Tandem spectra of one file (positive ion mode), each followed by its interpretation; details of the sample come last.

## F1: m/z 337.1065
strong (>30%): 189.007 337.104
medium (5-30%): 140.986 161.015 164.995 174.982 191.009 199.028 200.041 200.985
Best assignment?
Unknown. Elutes at 612 s.

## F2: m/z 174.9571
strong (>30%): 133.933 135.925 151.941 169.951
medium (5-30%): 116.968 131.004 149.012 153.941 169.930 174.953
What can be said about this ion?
Likely inorganic or metal-containing ion. Elutes at 800 s.

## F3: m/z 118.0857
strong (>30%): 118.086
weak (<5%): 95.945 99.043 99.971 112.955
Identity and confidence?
Best ion formula, uncertain: C5H12NO2+. This scan alone may not settle the call. Elutes at 651 s.

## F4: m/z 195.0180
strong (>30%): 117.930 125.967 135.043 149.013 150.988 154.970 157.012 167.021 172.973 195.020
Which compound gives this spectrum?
Likely inorganic or metal-containing ion. Elutes at 813 s.

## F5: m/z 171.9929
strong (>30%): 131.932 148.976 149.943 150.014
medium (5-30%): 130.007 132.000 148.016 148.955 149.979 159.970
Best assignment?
Likely inorganic or metal-containing ion. Elutes at 829 s.

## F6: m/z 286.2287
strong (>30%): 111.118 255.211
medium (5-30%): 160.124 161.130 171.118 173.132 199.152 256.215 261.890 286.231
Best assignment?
Low-mass fragments fit 171.118 C13H15+. Elutes at 606 s.

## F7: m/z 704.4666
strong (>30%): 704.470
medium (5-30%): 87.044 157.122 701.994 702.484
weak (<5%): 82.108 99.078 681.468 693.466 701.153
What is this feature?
Low-mass fragments fit 87.044 C4H7O2+. Elutes at 761 s.

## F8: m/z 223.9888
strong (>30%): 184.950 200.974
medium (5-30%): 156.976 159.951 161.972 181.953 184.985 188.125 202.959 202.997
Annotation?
No confident match or formula. Elutes at 649 s.

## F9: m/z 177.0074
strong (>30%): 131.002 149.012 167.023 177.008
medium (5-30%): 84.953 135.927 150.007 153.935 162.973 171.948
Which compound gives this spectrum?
Likely metal adduct ion. Elutes at 809 s.

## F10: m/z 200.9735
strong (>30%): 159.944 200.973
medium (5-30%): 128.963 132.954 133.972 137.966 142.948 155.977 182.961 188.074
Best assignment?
Likely inorganic or metal-containing ion. Elutes at 790 s.

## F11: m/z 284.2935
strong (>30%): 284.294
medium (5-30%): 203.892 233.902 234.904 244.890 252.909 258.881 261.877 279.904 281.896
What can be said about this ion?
Best ion formula, uncertain: C18H38NO+. This scan alone may not settle the call. Elutes at 701 s.

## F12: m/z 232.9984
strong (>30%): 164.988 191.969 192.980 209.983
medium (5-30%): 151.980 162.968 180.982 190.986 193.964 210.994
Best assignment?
Likely inorganic or metal-containing ion. Elutes at 830 s.

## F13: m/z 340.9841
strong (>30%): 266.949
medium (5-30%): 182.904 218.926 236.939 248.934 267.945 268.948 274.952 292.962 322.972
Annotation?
Likely inorganic or metal-containing ion. Elutes at 572 s.

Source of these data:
Species: Mus musculus
MS platform: maXis
Preparation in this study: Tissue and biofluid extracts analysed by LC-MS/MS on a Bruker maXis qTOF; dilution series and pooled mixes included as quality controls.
Material: liver
Treatment: poly I:C, Streptococcus
Title: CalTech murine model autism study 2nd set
